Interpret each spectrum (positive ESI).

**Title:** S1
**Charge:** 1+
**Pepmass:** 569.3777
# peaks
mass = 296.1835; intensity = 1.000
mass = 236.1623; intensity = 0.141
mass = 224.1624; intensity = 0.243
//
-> Tentative composition C28H54N2NaO8+. Another ion of the same compound would help confirm this. Confidence 0.77. Retention 4.9 min.
Annotated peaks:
- 296.1835 = C14H27NNaO4+
- 236.1623 = C12H23NNaO2+
- 224.1624 = C11H23NNaO2+

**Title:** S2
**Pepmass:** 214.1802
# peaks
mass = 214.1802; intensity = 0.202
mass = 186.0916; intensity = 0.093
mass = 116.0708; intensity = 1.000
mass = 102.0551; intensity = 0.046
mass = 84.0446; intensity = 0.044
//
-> Tentatively 1-heptan-2-ylpyrrolidine-2-carboxylic acid, CCCCCC(C)N1CCCC1C(=O)O or a related isomer (C12H23NO2, [M+H]+). Confidence 0.50. Retention 4.9 min.
Structure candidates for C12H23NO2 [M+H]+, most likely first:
- 1-heptan-2-ylpyrrolidine-2-carboxylic acid, CCCCCC(C)N1CCCC1C(=O)O (0.28)
- not listed (0.72)
Annotated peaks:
- 214.1802 = precursor
- 116.0708 = C5H10NO2+ (C7H14 lost)
- 102.0551 = C4H8NO2+ (C8H16 lost)
- 84.0446 = C4H6NO+ (C8H18O lost)

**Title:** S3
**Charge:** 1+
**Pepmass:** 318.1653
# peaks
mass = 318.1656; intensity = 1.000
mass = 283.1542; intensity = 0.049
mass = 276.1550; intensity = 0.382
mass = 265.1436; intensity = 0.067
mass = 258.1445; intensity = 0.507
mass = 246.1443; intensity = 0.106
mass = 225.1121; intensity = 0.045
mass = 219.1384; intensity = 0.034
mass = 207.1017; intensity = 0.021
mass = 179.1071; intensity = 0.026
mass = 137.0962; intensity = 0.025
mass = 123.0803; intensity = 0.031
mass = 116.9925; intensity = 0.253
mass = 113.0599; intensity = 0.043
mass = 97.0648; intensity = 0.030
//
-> Losses from the precursor: C2H2O to 276.1550, C2H4O2 to 258.1445. Small ions: 123.0803 C8H11O+, 113.0599 C6H9O2+, 97.0648 C6H9O+. Retention 4.9 min.

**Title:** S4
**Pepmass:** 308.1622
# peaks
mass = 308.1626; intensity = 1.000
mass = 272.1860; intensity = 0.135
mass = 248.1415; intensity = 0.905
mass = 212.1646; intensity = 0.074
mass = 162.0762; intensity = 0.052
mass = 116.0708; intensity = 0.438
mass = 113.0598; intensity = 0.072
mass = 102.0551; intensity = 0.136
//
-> Tentative composition C18H23NNaO2+. Another ion of the same compound would help confirm this. Confidence 0.64. Retention 4.9 min.
Annotated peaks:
- 308.1626 = precursor
- 248.1415 = C16H19NNa+ (C2H4O2 lost)
- 116.0708 = C5H10NO2+ (C13H13Na lost)
- 113.0598 = C6H9O2+ (C12H14NNa lost)
- 102.0551 = C4H8NO2+

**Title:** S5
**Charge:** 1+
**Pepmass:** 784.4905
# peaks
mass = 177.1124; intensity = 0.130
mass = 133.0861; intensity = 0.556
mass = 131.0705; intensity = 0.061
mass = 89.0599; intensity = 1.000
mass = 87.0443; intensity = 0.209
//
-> Likely HO-PEG17-OH, OCCOCCOCCOCCOCCOCCOCCOCCOCCOCCOCCOCCOCCOCCOCCOCCOCCO (C34H70O18, [M+NH4]+). Class: Organooxygen compounds. Confidence 0.87. Retention 4.9 min.
Structure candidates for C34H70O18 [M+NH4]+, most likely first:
- HO-PEG17-OH, OCCOCCOCCOCCOCCOCCOCCOCCOCCOCCOCCOCCOCCOCCOCCOCCOCCO (0.87)
- not listed (0.13)
Annotated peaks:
- 177.1124 = C8H17O4+ (piece *CCOCCOCCOCCO)
- 133.0861 = C6H13O3+ (piece *CCOCCOCCO)
- 131.0705 = C6H11O3+
- 89.0599 = C4H9O2+ (piece *CCOCCO)
- 87.0443 = C4H7O2+

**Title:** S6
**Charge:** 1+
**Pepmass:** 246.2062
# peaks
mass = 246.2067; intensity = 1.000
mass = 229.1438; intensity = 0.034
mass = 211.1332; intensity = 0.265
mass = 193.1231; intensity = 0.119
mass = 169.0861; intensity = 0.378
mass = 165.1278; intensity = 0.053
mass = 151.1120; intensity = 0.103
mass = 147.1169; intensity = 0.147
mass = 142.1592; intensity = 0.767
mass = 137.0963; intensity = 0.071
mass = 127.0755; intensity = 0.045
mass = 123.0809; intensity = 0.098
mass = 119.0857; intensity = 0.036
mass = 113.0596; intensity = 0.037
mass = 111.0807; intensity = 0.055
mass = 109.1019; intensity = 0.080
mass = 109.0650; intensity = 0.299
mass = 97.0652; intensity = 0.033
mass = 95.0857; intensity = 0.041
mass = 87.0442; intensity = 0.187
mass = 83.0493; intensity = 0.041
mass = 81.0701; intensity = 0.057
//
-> Tentative composition C13H28NO3+. This spectrum alone may not be enough to confirm it. Confidence 0.74. Retention 4.9 min.
Annotated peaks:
- 246.2067 = precursor
- 165.1278 = C11H17O+ (C2H11NO2 lost)
- 151.1120 = C10H15O+ (C3H13NO2 lost)
- 147.1169 = C11H15+ (C2H13NO3 lost)
- 127.0755 = C7H11O2+ (C6H17NO lost)
- 123.0809 = C8H11O+ (C5H17NO2 lost)
- 119.0857 = C9H11+ (C4H17NO3 lost)
- 113.0596 = C6H9O2+ (C7H19NO lost)
- 111.0807 = C7H11O+ (C6H17NO2 lost)
- 109.1019 = C8H13+ (C5H15NO3 lost)
- 109.0650 = C7H9O+ (C6H19NO2 lost)
- 97.0652 = C6H9O+ (C7H19NO2 lost)
- 95.0857 = C7H11+ (C6H17NO3 lost)
- 87.0442 = C4H7O2+ (C9H21NO lost)
- 83.0493 = C5H7O+ (C8H21NO2 lost)
- 81.0701 = C6H9+ (C7H19NO3 lost)

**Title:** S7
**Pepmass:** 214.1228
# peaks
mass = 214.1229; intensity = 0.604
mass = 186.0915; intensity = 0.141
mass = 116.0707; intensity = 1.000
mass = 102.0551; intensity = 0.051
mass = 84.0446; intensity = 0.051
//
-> The ion is C14H16NO+. A better scan would help confirm this. Some main peaks are unassigned, so the spectrum may be mixed. Retention 4.9 min.

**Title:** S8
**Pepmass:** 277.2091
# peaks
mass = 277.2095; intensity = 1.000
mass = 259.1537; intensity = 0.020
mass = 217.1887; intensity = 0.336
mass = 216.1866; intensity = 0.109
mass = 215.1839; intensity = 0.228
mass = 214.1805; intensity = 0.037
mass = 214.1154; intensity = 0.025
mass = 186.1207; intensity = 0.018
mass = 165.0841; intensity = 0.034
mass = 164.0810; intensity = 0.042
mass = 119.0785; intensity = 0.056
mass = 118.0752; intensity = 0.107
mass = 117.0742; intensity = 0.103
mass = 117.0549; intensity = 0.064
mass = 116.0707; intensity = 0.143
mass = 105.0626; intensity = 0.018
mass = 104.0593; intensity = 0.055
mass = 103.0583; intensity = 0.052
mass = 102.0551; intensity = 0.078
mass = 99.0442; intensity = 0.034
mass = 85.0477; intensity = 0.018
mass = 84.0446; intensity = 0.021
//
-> Losses from the precursor: C2H4O2 to 217.1887. Retention 4.9 min.

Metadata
Source given for the study: Ocean Environmental Samples
MS platform: Q Exactive
This injection: method: Q Exactive LC-MS
Study: 220420 PlumesBlooms EnvMetabOrbi
